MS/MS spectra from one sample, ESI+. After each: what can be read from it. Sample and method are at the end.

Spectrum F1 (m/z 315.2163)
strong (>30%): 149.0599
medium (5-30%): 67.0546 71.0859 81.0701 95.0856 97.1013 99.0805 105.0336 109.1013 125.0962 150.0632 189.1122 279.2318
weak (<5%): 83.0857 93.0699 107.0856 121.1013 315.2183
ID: Ion C17H31O5+, likely [M+H]+ of C17H30O5; structure open. Elutes at 3.6 min.
Assigned peaks: m/z 67.0546 C5H7+ | m/z 71.0859 C5H11+ | m/z 81.0701 C6H9+ | m/z 93.0699 C7H9+ | m/z 95.0856 C7H11+ | m/z 97.1013 C7H13+ | m/z 99.0805 C6H11O+ | m/z 105.0336 C7H5O+ | m/z 107.0856 C8H11+ | m/z 109.1013 C8H13+ | m/z 125.0962 C8H13O+ loss of C9H18O4 | m/z 149.0599 C9H9O2+ loss of C8H22O3 | m/z 189.1122 C9H17O4+ loss of C8H14O | m/z 315.2183 C17H31O5+ precursor

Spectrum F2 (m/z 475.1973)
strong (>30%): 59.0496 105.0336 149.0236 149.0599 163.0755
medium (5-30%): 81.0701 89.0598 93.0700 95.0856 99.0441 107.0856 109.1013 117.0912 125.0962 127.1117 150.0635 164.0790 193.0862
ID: [M+H]+ of C25H30O9; a weak lead is O=C(OCCOCCOCCOCCOCCOC(=O)c1ccccc1)C(=O)c1ccccc1 or something close to it. Elutes at 3.6 min.
Ranked candidates for C25H30O9 [M+H]+: O=C(OCCOCCOCCOCCOCCOC(=O)c1ccccc1)C(=O)c1ccccc1 (16%) | none of these (84%)
Assigned peaks: m/z 59.0496 C3H7O+ | m/z 81.0701 C6H9+ | m/z 89.0598 C4H9O2+ | m/z 93.0700 C7H9+ | m/z 95.0856 C7H11+ | m/z 99.0441 C5H7O2+ | m/z 105.0336 C7H5O+ | m/z 107.0856 C8H11+ | m/z 109.1013 C8H13+ | m/z 117.0912 C6H13O2+ | m/z 125.0962 C8H13O+ | m/z 127.1117 C8H15O+ | m/z 149.0236 C8H5O3+ | m/z 149.0599 C9H9O2+ | m/z 163.0755 C10H11O2+ | m/z 193.0862 C11H13O3+

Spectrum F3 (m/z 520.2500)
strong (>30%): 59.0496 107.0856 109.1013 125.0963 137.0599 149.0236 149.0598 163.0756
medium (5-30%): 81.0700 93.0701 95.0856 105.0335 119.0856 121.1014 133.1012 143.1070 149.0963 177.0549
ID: Best ion formula, uncertain: C27H38NO9+. Elutes at 3.6 min.
Assigned peaks: m/z 59.0496 C3H7O+ | m/z 81.0700 C6H9+ | m/z 93.0701 C7H9+ | m/z 95.0856 C7H11+ | m/z 105.0335 C7H5O+ | m/z 107.0856 C8H11+ | m/z 109.1013 C8H13+ | m/z 119.0856 C9H11+ | m/z 121.1014 C9H13+ | m/z 125.0963 C8H13O+ | m/z 133.1012 C10H13+ | m/z 137.0599 C8H9O2+ | m/z 143.1070 C8H15O2+ | m/z 149.0236 C8H5O3+ | m/z 149.0598 C9H9O2+ | m/z 149.0963 C10H13O+ | m/z 163.0756 C10H11O2+ | m/z 177.0549 C10H9O3+

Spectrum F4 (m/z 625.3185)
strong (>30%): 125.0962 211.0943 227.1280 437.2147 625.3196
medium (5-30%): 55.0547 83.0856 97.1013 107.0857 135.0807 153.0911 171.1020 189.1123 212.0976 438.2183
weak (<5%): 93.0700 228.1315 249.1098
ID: Best ion formula, uncertain: C30H50NaO12+. Elutes at 3.6 min.
Assigned peaks: m/z 55.0547 C4H7+ | m/z 83.0856 C6H11+ | m/z 93.0700 C7H9+ | m/z 97.1013 C7H13+ | m/z 107.0857 C8H11+ | m/z 125.0962 C8H13O+ | m/z 135.0807 C9H11O+ | m/z 153.0911 C9H13O2+ | m/z 171.1020 C9H15O3+ | m/z 189.1123 C9H17O4+ | m/z 211.0943 C9H16NaO4+ | m/z 227.1280 C12H19O4+ | m/z 249.1098 C12H18NaO4+ | m/z 625.3196 C30H50NaO12+ precursor

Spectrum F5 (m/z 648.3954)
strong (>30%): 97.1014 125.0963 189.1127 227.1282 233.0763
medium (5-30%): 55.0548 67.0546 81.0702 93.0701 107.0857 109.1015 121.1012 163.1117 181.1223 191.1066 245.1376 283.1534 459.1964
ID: Ion C32H58NO12+, likely [M+NH4]+ of C32H54O12; structure open. A better scan would help confirm this. Elutes at 3.6 min.
Assigned peaks: m/z 55.0548 C4H7+ | m/z 67.0546 C5H7+ | m/z 81.0702 C6H9+ | m/z 93.0701 C7H9+ | m/z 97.1014 C7H13+ | m/z 107.0857 C8H11+ | m/z 109.1015 C8H13+ | m/z 121.1012 C9H13+ | m/z 125.0963 C8H13O+ | m/z 163.1117 C11H15O+ | m/z 181.1223 C11H17O2+ | m/z 189.1127 C9H17O4+ | m/z 191.1066 C12H15O2+ | m/z 227.1282 C12H19O4+ | m/z 245.1376 C12H21O5+ | m/z 283.1534 C15H23O5+

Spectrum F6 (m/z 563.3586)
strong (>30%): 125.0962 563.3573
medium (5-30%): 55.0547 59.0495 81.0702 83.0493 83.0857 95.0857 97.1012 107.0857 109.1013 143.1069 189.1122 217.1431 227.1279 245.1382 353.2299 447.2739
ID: Small ions: 109.1013 C8H13+, 107.0857 C8H11+, 97.1012 C7H13+, 95.0857 C7H11+, 83.0857 C6H11+, 81.0702 C6H9+, 59.0495 C3H7O+, 55.0547 C4H7+. Candidate ion formulas, none certain: C32H51O8+ 0.48. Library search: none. Elutes at 3.6 min.

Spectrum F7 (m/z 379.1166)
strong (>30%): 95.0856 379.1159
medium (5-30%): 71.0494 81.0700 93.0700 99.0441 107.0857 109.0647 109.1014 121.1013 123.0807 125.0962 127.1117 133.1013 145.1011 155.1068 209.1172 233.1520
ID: Ion C20H20NaO6+, likely [M+Na]+ of C20H20O6; structure open. Elutes at 3.6 min.
Ranked candidates for C20H20O6 [M+Na]+: Pluviatilol, COc1cc(C2OCC3C(c4ccc5c(c4)OCO5)OCC23)ccc1O (14%) | none of these (86%)
Assigned peaks: m/z 71.0494 C4H7O+ | m/z 81.0700 C6H9+ | m/z 93.0700 C7H9+ | m/z 95.0856 C7H11+ | m/z 99.0441 C5H7O2+ | m/z 107.0857 C8H11+ | m/z 109.0647 C7H9O+ | m/z 109.1014 C8H13+ | m/z 121.1013 C9H13+ | m/z 125.0962 C8H13O+ | m/z 127.1117 C8H15O+ | m/z 133.1013 C10H13+ | m/z 145.1011 C11H13+ | m/z 155.1068 C9H15O2+ | m/z 209.1172 C12H17O3+ loss of C8H3NaO3 | m/z 379.1159 C20H20NaO6+ precursor

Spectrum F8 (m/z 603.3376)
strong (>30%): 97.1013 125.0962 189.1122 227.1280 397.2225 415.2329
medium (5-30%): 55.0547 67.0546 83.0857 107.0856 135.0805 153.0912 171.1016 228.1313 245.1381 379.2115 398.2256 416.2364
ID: Best ion formula, uncertain: C30H51O12+. Elutes at 3.6 min.
Assigned peaks: m/z 55.0547 C4H7+ | m/z 67.0546 C5H7+ | m/z 83.0857 C6H11+ | m/z 97.1013 C7H13+ | m/z 107.0856 C8H11+ | m/z 125.0962 C8H13O+ | m/z 135.0805 C9H11O+ | m/z 153.0912 C9H13O2+ | m/z 171.1016 C9H15O3+ | m/z 189.1122 C9H17O4+ | m/z 227.1280 C12H19O4+ | m/z 245.1381 C12H21O5+ | m/z 379.2115 C21H31O6+ | m/z 397.2225 C21H33O7+ | m/z 415.2329 C21H35O8+ loss of C9H16O4

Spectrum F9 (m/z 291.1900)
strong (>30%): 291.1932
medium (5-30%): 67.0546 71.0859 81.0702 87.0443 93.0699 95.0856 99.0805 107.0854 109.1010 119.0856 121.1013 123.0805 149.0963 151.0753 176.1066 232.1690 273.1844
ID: Small ions: 121.1013 C9H13+, 119.0856 C9H11+, 109.1010 C8H13+, 107.0854 C8H11+, 95.0856 C7H11+, 93.0699 C7H9+, 87.0443 C4H7O2+, 81.0702 C6H9+, 71.0859 C5H11+, 67.0546 C5H7+. Candidate ion formulas, none certain: C13H27N2O5+ 0.10. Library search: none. Elutes at 3.6 min.

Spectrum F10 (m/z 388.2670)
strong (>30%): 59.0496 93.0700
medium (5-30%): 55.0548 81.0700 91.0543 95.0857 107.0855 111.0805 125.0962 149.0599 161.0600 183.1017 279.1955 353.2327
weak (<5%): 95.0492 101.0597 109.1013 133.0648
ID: Ion C20H38NO6+, likely [M+NH4]+ of C20H34O6; structure open. Elutes at 3.6 min.
Assigned peaks: m/z 55.0548 C4H7+ | m/z 59.0496 C3H7O+ | m/z 81.0700 C6H9+ | m/z 91.0543 C7H7+ | m/z 93.0700 C7H9+ | m/z 95.0492 C6H7O+ | m/z 95.0857 C7H11+ | m/z 101.0597 C5H9O2+ | m/z 107.0855 C8H11+ | m/z 109.1013 C8H13+ | m/z 111.0805 C7H11O+ | m/z 125.0962 C8H13O+ | m/z 133.0648 C9H9O+ | m/z 149.0599 C9H9O2+ | m/z 161.0600 C10H9O2+ | m/z 183.1017 C10H15O3+ | m/z 279.1955 C17H27O3+ loss of C3H11NO3 | m/z 353.2327 C20H33O5+ loss of H2O + NH3

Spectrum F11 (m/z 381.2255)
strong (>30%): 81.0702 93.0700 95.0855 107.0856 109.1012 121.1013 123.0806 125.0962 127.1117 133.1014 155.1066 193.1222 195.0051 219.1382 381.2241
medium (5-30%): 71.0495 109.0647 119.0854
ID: Best ion formula, uncertain: C19H34NaO6+. Another ion of the same compound would help confirm this. Elutes at 3.6 min.
Assigned peaks: m/z 71.0495 C4H7O+ | m/z 81.0702 C6H9+ | m/z 93.0700 C7H9+ | m/z 95.0855 C7H11+ | m/z 107.0856 C8H11+ | m/z 109.0647 C7H9O+ | m/z 109.1012 C8H13+ | m/z 119.0854 C9H11+ | m/z 121.1013 C9H13+ | m/z 125.0962 C8H13O+ | m/z 127.1117 C8H15O+ | m/z 133.1014 C10H13+ | m/z 155.1066 C9H15O2+ | m/z 193.1222 C12H17O2+ loss of C7H17NaO4 | m/z 381.2241 C19H34NaO6+ precursor

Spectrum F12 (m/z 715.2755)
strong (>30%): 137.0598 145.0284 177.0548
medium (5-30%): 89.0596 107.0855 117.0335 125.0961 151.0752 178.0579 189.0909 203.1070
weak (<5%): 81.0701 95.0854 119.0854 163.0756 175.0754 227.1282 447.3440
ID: Ion C40H43O12+, likely [M+H]+ of C40H42O12; structure open. Likely class: Dibenzylbutane lignans. Elutes at 3.6 min.
Ranked candidates for C40H42O12 [M+H]+: COc1cc(C=CC(=O)OCC(Cc2ccc(O)c(OC)c2)C(COC(=O)C=Cc2ccc(O)c(OC)c2)Cc2ccc(O)c(OC)c2)ccc1O (30%) | COc1ccc(C=CC(=O)OCC(Cc2ccc(O)c(OC)c2)C(COC(=O)C=Cc2ccc(O)c(OC)c2)Cc2ccc(O)c(OC)c2)cc1O (5%) | COc1ccc(CC(COC(=O)C=Cc2ccc(O)c(OC)c2)C(COC(=O)C=Cc2ccc(O)c(OC)c2)Cc2ccc(O)c(OC)c2)cc1O (in silico) (3%) | none of these (62%)
Assigned peaks: m/z 81.0701 C6H9+ | m/z 89.0596 C4H9O2+ | m/z 95.0854 C7H11+ | m/z 107.0855 C8H11+ | m/z 117.0335 C8H5O+ | m/z 119.0854 C9H11+ | m/z 125.0961 C8H13O+ | m/z 137.0598 C8H9O2+ | m/z 145.0284 C9H5O2+ | m/z 151.0752 C9H11O2+ | m/z 163.0756 C10H11O2+ | m/z 175.0754 C11H11O2+ | m/z 177.0548 C10H9O3+ | m/z 189.0909 C12H13O2+ | m/z 203.1070 C13H15O2+ | m/z 227.1282 C12H19O4+

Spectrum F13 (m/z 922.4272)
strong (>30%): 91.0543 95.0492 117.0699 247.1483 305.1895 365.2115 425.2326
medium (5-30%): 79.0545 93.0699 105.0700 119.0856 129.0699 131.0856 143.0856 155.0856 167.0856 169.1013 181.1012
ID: Small ions: 169.1013 C13H13+, 155.0856 C12H11+, 143.0856 C11H11+, 131.0856 C10H11+, 129.0699 C10H9+, 119.0856 C9H11+, 117.0699 C9H9+, 105.0700 C8H9+, 93.0699 C7H9+, 91.0543 C7H7+, 79.0545 C6H7+. Formula: undetermined. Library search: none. Elutes at 3.6 min.

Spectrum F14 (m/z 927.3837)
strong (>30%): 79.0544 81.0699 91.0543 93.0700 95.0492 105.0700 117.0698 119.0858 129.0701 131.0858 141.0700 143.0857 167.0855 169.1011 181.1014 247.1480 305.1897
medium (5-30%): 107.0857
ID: Small ions: 169.1011 C13H13+, 143.0857 C11H11+, 141.0700 C11H9+, 131.0858 C10H11+, 129.0701 C10H9+, 119.0858 C9H11+, 117.0698 C9H9+, 107.0857 C8H11+, 105.0700 C8H9+, 93.0700 C7H9+, 91.0543 C7H7+, 81.0699 C6H9+, 79.0544 C6H7+. Formula: undetermined. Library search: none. Elutes at 3.6 min.

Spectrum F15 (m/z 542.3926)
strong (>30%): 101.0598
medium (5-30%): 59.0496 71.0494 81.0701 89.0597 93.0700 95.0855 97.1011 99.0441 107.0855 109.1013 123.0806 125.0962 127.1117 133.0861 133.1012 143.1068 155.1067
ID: Small ions: 133.1012 C10H13+, 109.1013 C8H13+, 107.0855 C8H11+, 97.1011 C7H13+, 95.0855 C7H11+, 93.0700 C7H9+, 89.0597 C4H9O2+, 81.0701 C6H9+, 59.0496 C3H7O+. Formula: undetermined. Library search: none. Elutes at 3.6 min.

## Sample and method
Organism: Homo sapiens
Mass spectrometer: Q Exactive
Run details: extract: ethanol-water (9:1); time: day 5; method: C18 reverse phase, positive ESI, Q Exactive; material: oral cavity swab
MassIVE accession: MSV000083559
